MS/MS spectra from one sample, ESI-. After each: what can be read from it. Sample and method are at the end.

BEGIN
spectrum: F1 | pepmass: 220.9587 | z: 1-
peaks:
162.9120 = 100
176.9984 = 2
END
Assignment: Best ion formula, uncertain: C8H5Cl2O3-. What was isolated is the M+2 isotope of that ion. Elutes at 10.5 min. CE 35.

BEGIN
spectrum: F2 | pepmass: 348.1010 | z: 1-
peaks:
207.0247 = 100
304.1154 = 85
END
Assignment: Tentatively Ampicillin, CC1(C)SC2C(NC(=O)C(N)c3ccccc3)C(=O)N2C1C(=O)O or a related isomer (C16H19N3O4S, [M-H]-). This scan alone may not settle the call. Elutes at 10.5 min. CE 35.
Candidates for C16H19N3O4S [M-H]-, with the chance of each: Ampicillin, CC1(C)SC2C(NC(=O)C(N)c3ccccc3)C(=O)N2C1C(=O)O 0.68; Penicillin T, CC1(C)SC2C(NC(=O)Cc3ccc(N)cc3)C(=O)N2C1C(=O)O 0.03; not listed 0.29
Peaks: 207.0247 C9H7N2O2S-; 304.1154 C15H18N3O2S-

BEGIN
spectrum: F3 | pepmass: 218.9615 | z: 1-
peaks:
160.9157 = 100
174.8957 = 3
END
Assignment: Composition C8H5Cl2O3-; not identified further. This scan alone may not settle the call. Some main peaks are unassigned, so the spectrum may be mixed. Elutes at 10.5 min. CE 35.

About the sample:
Listed for the study as a whole: Jatropha curcas, blank sample
Acquired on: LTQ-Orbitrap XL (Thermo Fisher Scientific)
Sample: isolate: KDRI2022_SE15_JC0002; organism: Jatropha curcas; tissue: fruit; dev stage: stage 2
Title: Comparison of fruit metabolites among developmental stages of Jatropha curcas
